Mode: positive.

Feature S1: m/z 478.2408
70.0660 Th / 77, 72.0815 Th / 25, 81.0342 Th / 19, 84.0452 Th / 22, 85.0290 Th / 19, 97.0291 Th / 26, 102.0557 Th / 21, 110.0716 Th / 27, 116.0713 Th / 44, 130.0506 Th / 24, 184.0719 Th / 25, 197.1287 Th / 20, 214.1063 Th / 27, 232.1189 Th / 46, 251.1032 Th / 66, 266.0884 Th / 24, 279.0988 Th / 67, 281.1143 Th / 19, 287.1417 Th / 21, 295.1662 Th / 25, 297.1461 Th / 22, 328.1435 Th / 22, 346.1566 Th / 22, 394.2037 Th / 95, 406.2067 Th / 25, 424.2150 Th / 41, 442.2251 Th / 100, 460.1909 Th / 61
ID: By mass alone: 130.0506 C5H8NO3+, 116.0713 C5H10NO2+, 110.0716 C5H8N3+, 102.0557 C4H8NO2+, 97.0291 C5H5O2+, 85.0290 C4H5O2+, 84.0452 C4H6NO+, 81.0342 C5H5O+, 72.0815 C4H10N+. Possible markers: 110.0716 (histidine immonium), 84.0452 (glutamate or glutamine fragment). Formula: undetermined. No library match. Elutes at 312 s.

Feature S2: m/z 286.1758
70.0659 Th / 100 "C4H8N+", 72.0816 Th / 12 "C4H10N+", 97.0291 Th / 5 "C5H5O2+ (C8H19N3O2 lost)", 143.0819 Th / 6 "C6H11N2O2+ (C7H13NO2 lost)", 154.0867 Th / 5 "C8H12NO2+ (C5H12N2O2 lost)", 169.1340 Th / 96 "C9H17N2O+ (C4H7NO3 lost)", 189.1238 Th / 13 "C8H17N2O3+ (C5H7NO lost)", 197.0952 Th / 5, 197.1288 Th / 25 "C10H17N2O2+ (C3H7NO2 lost)", 211.1083 Th / 36 "C10H15N2O3+ (C3H9NO lost)", 251.1032 Th / 8, 268.0822 Th / 8, 268.1196 Th / 7, 269.1139 Th / 26, 269.1499 Th / 5 "C13H21N2O4+ (NH3 lost)", 286.1750 Th / 5 "C13H24N3O4+ precursor"
ID: Tentatively Pro-Val-Ala, CC(NC(=O)C(NC(=O)C1CCCN1)C(C)C)C(=O)O or a related isomer (C13H23N3O4, [M+H]+). Class: Carboxylic acids and derivatives. Elutes at 310 s.
Chance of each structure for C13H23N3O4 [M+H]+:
Pro-Val-Ala, CC(NC(=O)C(NC(=O)C1CCCN1)C(C)C)C(=O)O: 16%
other: 84%

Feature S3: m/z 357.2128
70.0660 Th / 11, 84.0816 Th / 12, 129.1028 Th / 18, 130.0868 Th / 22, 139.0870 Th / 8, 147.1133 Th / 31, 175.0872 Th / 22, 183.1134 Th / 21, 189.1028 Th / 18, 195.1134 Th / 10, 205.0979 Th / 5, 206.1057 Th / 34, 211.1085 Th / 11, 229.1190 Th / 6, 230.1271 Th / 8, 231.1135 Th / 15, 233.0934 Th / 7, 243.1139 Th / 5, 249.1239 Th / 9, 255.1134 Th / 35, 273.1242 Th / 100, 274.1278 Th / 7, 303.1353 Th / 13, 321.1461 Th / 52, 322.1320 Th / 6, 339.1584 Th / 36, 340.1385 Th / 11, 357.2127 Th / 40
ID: By mass alone: 147.1133 C6H15N2O2+, 139.0870 C7H11N2O+, 130.0868 C6H12NO2+, 129.1028 C6H13N2O+, 84.0816 C5H10N+, 70.0660 C4H8N+. Formula: undetermined. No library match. Elutes at 311 s.

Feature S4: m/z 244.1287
70.0659 Th / 75 "C4H8N+ (C6H10N2O4 lost)", 72.0816 Th / 17 "C4H10N+ (C6H8N2O4 lost)", 84.0451 Th / 17 "C4H6NO+ (C6H12N2O3 lost)", 84.0815 Th / 10 "C5H10N+ (C5H8N2O4 lost)", 86.0973 Th / 12 "C5H12N+ (C5H6N2O4 lost)", 97.0291 Th / 32 "C5H5O2+ (C5H13N3O2 lost)", 102.0556 Th / 7 "C4H8NO2+ (C6H10N2O2 lost)", 112.0763 Th / 19 "C6H10NO+ (C4H8N2O3 lost)", 130.0503 Th / 45 "C5H8NO3+ (C5H10N2O lost)", 138.0916 Th / 8 "C8H12NO+ (C2H6N2O3 lost)", 142.0503 Th / 8 "C6H8NO3+ (C4H10N2O lost)", 143.0582 Th / 23, 147.0769 Th / 7 "C5H11N2O3+ (C5H7NO lost)", 156.0657 Th / 7 "C7H10NO3+ (C3H8N2O lost)", 166.0866 Th / 22 "C9H12NO2+ (CH6N2O2 lost)", 171.1136 Th / 7 "C8H15N2O2+ (C2H3NO2 lost)", 180.0659 Th / 25 "C9H10NO3+ (CH8N2O lost)", 184.0972 Th / 28 "C9H14NO3+ (CH4N2O lost)", 198.0764 Th / 12 "C9H12NO4+ (CH6N2 lost)", 198.0947 Th / 12, 198.1252 Th / 100 "C9H16N3O2+ (CH2O2 lost)", 199.1083 Th / 15 "C9H15N2O3+ (CH3NO lost)", 200.1039 Th / 8 "C8H14N3O3+ (C2H4O lost)", 208.0956 Th / 7, 216.0859 Th / 7, 226.0710 Th / 28, 227.1034 Th / 9 "C10H15N2O4+ (NH3 lost)", 227.1393 Th / 9
ID: Ion formula probably C10H18N3O4+. This ion alone may not settle the call. Elutes at 311 s.

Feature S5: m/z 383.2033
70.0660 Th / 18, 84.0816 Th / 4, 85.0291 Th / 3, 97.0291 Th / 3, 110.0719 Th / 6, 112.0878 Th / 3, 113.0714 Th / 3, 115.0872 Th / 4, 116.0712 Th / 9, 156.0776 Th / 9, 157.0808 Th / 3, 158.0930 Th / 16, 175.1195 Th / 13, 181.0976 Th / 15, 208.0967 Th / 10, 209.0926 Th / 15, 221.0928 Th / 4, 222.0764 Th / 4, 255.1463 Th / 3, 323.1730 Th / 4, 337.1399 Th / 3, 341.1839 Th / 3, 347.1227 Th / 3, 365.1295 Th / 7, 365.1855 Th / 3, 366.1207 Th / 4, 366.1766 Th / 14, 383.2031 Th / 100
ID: Formula candidates: C16H27N6O5+ (score 0.59, explains 82%). The first would be C16H26N6O5 as [M+H]+. Assuming C16H27N6O5+: fragments: 341.1839 C15H25N4O5+, 323.1730 C15H23N4O4+, 255.1463 C11H19N4O3+, 222.0764 C11H12NO4+, 221.0928 C11H13N2O3+, 209.0926 C10H13N2O3+, 181.0976 C9H13N2O2+, 175.1195 C6H15N4O2+, 158.0930 C6H12N3O2+, 156.0776 C6H10N3O2+, 116.0712 C5H10NO2+, 115.0872 C5H11N2O+, 113.0714 C5H9N2O+, 112.0878 C5H10N3+, 110.0719 C5H8N3+, 97.0291 C5H5O2+, 85.0291 C4H5O2+, 84.0816 C5H10N+, 70.0660 C4H8N+. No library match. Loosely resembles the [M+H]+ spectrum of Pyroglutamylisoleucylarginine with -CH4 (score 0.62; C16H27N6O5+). Elutes at 311 s.

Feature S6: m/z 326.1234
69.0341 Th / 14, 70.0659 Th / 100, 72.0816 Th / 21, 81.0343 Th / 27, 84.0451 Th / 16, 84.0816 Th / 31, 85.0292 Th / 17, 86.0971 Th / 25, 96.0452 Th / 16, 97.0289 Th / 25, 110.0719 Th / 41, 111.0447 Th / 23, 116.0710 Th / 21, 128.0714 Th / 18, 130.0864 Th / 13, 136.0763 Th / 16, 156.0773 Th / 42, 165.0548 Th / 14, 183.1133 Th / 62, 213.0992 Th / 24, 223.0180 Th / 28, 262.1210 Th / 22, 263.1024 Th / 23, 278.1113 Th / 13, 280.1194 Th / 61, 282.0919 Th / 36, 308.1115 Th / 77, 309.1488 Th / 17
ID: Neutral losses: CH2O2 to 280.1194. By mass alone: 156.0773 C6H10N3O2+, 136.0763 C8H10NO+, 130.0864 C6H12NO2+, 128.0714 C6H10NO2+, 116.0710 C5H10NO2+, 111.0447 C6H7O2+, 110.0719 C5H8N3+, 97.0289 C5H5O2+, 96.0452 C5H6NO+, 86.0971 C5H12N+, 85.0292 C4H5O2+, 84.0816 C5H10N+, 84.0451 C4H6NO+, 81.0343 C5H5O+, 72.0816 C4H10N+, 70.0659 C4H8N+, 69.0341 C4H5O+. Possible markers: 136.0763 (tyrosine immonium), 110.0719 (histidine immonium), 86.0971 (leucine or isoleucine immonium). Formula: undetermined. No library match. Elutes at 311 s.

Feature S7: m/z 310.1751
70.0659 Th / 54 "C4H8N+", 72.0817 Th / 6 "C4H10N+", 81.0342 Th / 5 "C5H5O+", 84.0815 Th / 6 "C5H10N+", 86.0971 Th / 8 "C5H12N+", 96.0450 Th / 5 "C5H6NO+", 98.0606 Th / 12 "C5H8NO+", 108.0450 Th / 5 "C6H6NO+", 110.0719 Th / 11 "C5H8N3+", 111.0448 Th / 8 "C6H7O2+ (C9H17N3O2 lost)", 116.0710 Th / 13 "C5H10NO2+ (C10H14N2O2 lost)", 126.0555 Th / 24 "C6H8NO2+ (C9H16N2O2 lost)", 128.0710 Th / 8 "C6H10NO2+ (C9H14N2O2 lost)", 136.0760 Th / 9 "C8H10NO+ (C7H14N2O3 lost)", 150.0550 Th / 5 "C8H8NO2+ (C7H16N2O2 lost)", 156.0773 Th / 7 "C6H10N3O2+ (C9H14O2 lost)", 164.1073 Th / 5 "C10H14NO+ (C5H10N2O3 lost)", 167.1183 Th / 5 "C9H15N2O+ (C6H9NO3 lost)", 181.0973 Th / 11 "C9H13N2O2+ (C6H11NO2 lost)", 195.1131 Th / 14 "C10H15N2O2+ (C5H9NO2 lost)", 213.1240 Th / 100 "C10H17N2O3+ (C5H7NO lost)", 251.1035 Th / 8 "C12H15N2O4+ (C3H9N lost)", 263.1490 Th / 4, 264.1546 Th / 49, 275.1030 Th / 5, 292.0907 Th / 7, 292.1206 Th / 13, 293.1141 Th / 13
ID: Tentatively Pro-Pro-Pro, O=C(O)C1CCCN1C(=O)C1CCCN1C(=O)C1CCCN1 or a related isomer (C15H23N3O4, [M+H]+). Class: Polypeptides. Elutes at 311 s.
Chance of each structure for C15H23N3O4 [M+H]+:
Pro-Pro-Pro, O=C(O)C1CCCN1C(=O)C1CCCN1C(=O)C1CCCN1: 29%
other: 71%

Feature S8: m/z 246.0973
70.0659 Th / 13 "C4H8N+ (C6H8O6 lost)", 86.0971 Th / 100 "C5H12N+ (C5H4O6 lost)", 88.0401 Th / 5 "C3H6NO2+ (C7H10O4 lost)", 131.0582 Th / 13, 182.0817 Th / 21 "C9H12NO3+ (CH2O2 + H2O lost)", 182.1181 Th / 11, 184.0610 Th / 5 "C8H10NO4+ (C2H6O2 lost)", 190.0714 Th / 4 "C7H12NO5+ (C3H4O lost)", 200.0937 Th / 24, 200.1284 Th / 58, 218.1393 Th / 6, 228.0870 Th / 6 "C10H14NO5+ (H2O lost)", 228.1236 Th / 32, 246.0974 Th / 11 "C10H16NO6+ precursor"
ID: Likely formula C10H15NO6 ([M+H]+, ion C10H16NO6+). Class: Carboxylic acids and derivatives. Elutes at 311 s.

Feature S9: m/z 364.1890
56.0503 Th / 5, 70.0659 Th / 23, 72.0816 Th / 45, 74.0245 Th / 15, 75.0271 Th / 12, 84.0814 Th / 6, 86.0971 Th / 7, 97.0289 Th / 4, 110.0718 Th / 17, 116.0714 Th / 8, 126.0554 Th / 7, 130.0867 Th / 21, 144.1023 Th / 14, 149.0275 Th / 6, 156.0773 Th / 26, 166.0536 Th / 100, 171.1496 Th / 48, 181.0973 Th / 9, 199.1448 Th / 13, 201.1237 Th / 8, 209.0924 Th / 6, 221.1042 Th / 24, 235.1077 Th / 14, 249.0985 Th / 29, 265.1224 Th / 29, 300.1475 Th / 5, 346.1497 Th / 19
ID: By mass alone: 171.1496 C9H19N2O+, 156.0773 C6H10N3O2+, 144.1023 C7H14NO2+, 130.0867 C6H12NO2+, 126.0554 C6H8NO2+, 116.0714 C5H10NO2+, 110.0718 C5H8N3+, 86.0971 C5H12N+, 84.0814 C5H10N+, 74.0245 C2H4NO2+, 72.0816 C4H10N+, 70.0659 C4H8N+. Possible markers: 110.0718 (histidine immonium), 70.0659 (proline immonium). Formula: undetermined. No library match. Elutes at 310 s.

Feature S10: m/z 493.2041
70.0660 Th / 31 "C4H8N+", 84.0452 Th / 11 "C4H6NO+", 97.0291 Th / 9 "C5H5O2+", 102.0556 Th / 28 "C4H8NO2+", 110.0719 Th / 57 "C5H8N3+", 116.0711 Th / 8 "C5H10NO2+", 126.0554 Th / 13 "C6H8NO2+", 129.0662 Th / 8 "C5H9N2O2+", 138.0553 Th / 24 "C7H8NO2+", 144.0662 Th / 16 "C6H10NO3+", 147.0771 Th / 10 "C5H11N2O3+", 156.0773 Th / 100 "C6H10N3O2+", 168.0661 Th / 10 "C8H10NO3+", 181.0979 Th / 22 "C9H13N2O2+", 209.0926 Th / 9 "C10H13N2O3+", 221.1041 Th / 23 "C10H13N4O2+", 235.1452 Th / 7 "C13H19N2O2+", 245.1136 Th / 32 "C10H17N2O5+", 249.0992 Th / 29 "C11H13N4O3+", 265.1544 Th / 8, 267.1095 Th / 26, 285.1211 Th / 10 "C11H17N4O5+", 301.1413 Th / 7, 409.1995 Th / 15, 447.2033 Th / 9, 457.1816 Th / 13, 475.1978 Th / 9, 493.1985 Th / 47
ID: Likely formula C21H28N6O8 ([M+H]+, ion C21H29N6O8+). Class: Polypeptides. Elutes at 312 s.

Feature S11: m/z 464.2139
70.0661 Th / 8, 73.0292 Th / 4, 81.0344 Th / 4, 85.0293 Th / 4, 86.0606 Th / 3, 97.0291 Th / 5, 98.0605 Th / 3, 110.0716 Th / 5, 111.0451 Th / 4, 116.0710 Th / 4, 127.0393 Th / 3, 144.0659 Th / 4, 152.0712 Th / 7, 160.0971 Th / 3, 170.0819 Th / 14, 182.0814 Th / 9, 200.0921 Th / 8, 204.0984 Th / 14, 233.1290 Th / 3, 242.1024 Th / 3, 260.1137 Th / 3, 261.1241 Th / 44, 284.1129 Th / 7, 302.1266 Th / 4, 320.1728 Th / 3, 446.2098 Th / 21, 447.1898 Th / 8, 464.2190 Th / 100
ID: Neutral losses: NH3 to 447.1898. By mass alone: 170.0819 C8H12NO3+, 160.0971 C7H14NO3+, 152.0712 C8H10NO2+, 144.0659 C6H10NO3+, 127.0393 C6H7O3+, 116.0710 C5H10NO2+, 110.0716 C5H8N3+, 98.0605 C5H8NO+, 97.0291 C5H5O2+, 86.0606 C4H8NO+, 85.0293 C4H5O2+, 73.0292 C3H5O2+. Formula: undetermined. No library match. Elutes at 311 s.

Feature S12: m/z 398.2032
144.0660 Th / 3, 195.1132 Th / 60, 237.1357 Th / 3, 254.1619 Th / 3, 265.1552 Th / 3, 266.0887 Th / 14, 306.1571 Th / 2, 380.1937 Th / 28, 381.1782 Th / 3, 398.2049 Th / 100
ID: Neutral losses: H2O to 380.1937. By mass alone: 144.0660 C6H10NO3+. Formula: undetermined. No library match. Elutes at 311 s.

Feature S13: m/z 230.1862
69.0343 Th / 10 "C4H5O+ (C7H19N3O lost)", 70.0658 Th / 9 "C4H8N+ (C7H16N2O2 lost)", 72.0816 Th / 23 "C4H10N+ (C7H14N2O2 lost)", 85.0291 Th / 7 "C4H5O2+ (C7H19N3 lost)", 86.0608 Th / 73 "C4H8NO+ (C7H16N2O lost)", 86.0971 Th / 72 "C5H12N+ (C6H12N2O2 lost)", 97.0290 Th / 25 "C5H5O2+ (C6H19N3 lost)", 98.0607 Th / 64 "C5H8NO+ (C6H16N2O lost)", 98.0970 Th / 30 "C6H12N+ (C5H12N2O2 lost)", 99.0447 Th / 6 "C5H7O2+ (C6H17N3 lost)", 109.0290 Th / 9 "C6H5O2+ (C5H19N3 lost)", 110.0970 Th / 5 "C7H12N+ (C4H12N2O2 lost)", 111.0446 Th / 5 "C6H7O2+ (C5H17N3 lost)", 127.0394 Th / 6, 128.1074 Th / 15 "C7H14NO+ (C4H10N2O lost)", 164.0902 Th / 5, 166.0871 Th / 6, 170.1179 Th / 19 "C9H16NO2+ (C2H8N2 lost)", 174.0763 Th / 5, 182.0819 Th / 35, 185.1654 Th / 19 "C10H21N2O+ (CH3NO lost)", 194.0818 Th / 100, 194.1009 Th / 21, 195.0849 Th / 5, 212.0923 Th / 42, 212.1116 Th / 13, 212.1293 Th / 14, 212.1485 Th / 7
ID: Ion formula probably C11H24N3O2+. This spectrum alone may not be enough to confirm it. Elutes at 311 s.

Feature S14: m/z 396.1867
57.0343 Th / 7 "C3H5O+", 70.0661 Th / 20 "C4H8N+", 72.0816 Th / 8 "C4H10N+", 73.0293 Th / 15 "C3H5O2+", 81.0343 Th / 8 "C5H5O+", 84.0815 Th / 8 "C5H10N+", 85.0292 Th / 7 "C4H5O2+", 86.0972 Th / 16 "C5H12N+", 97.0292 Th / 9 "C5H5O2+", 110.0719 Th / 17, 126.0554 Th / 8 "C6H8NO2+", 156.0773 Th / 12, 164.1067 Th / 6, 200.0706 Th / 6 "C12H10NO2+ (C4H20O8 lost)", 200.1288 Th / 24 "C10H18NO3+ (C6H12O7 lost)", 210.1128 Th / 8 "C11H16NO3+ (C5H14O7 lost)", 216.0658 Th / 10 "C12H10NO3+ (C4H20O7 lost)", 218.1397 Th / 17 "C10H20NO4+ (C6H10O6 lost)", 228.1237 Th / 23 "C11H18NO4+ (C5H12O6 lost)", 246.1341 Th / 100 "C11H20NO5+ (C5H10O5 lost)", 264.1426 Th / 8, 288.0869 Th / 14, 312.1249 Th / 15, 312.1627 Th / 19, 332.1728 Th / 9 "C15H26NO7+ (CH2O2 + H2O lost)", 350.1341 Th / 9, 378.1186 Th / 67, 378.1703 Th / 11
ID: Ion formula probably C16H30NO10+. This ion alone may not settle the call. Elutes at 311 s.

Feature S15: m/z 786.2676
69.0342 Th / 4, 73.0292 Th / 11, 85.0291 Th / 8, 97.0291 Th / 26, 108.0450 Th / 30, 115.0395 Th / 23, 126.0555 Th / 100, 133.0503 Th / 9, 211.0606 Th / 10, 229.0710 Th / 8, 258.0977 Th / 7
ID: By mass alone: 133.0503 C5H9O4+, 126.0555 C6H8NO2+, 115.0395 C5H7O3+, 108.0450 C6H6NO+, 97.0291 C5H5O2+, 85.0291 C4H5O2+, 73.0292 C3H5O2+. Formula: undetermined. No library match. Elutes at 311 s.

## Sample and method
Source given for the study: cereal vinegar sediment (food)
Instrument: Q Exactive HF-X
Material: cereal vinegar sediment
Extract: 80% methanol
Method: positive mode, HSS T3, Q Exactive HF-X
Data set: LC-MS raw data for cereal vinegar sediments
Tags: cereal vinegar sediment, LC-MS
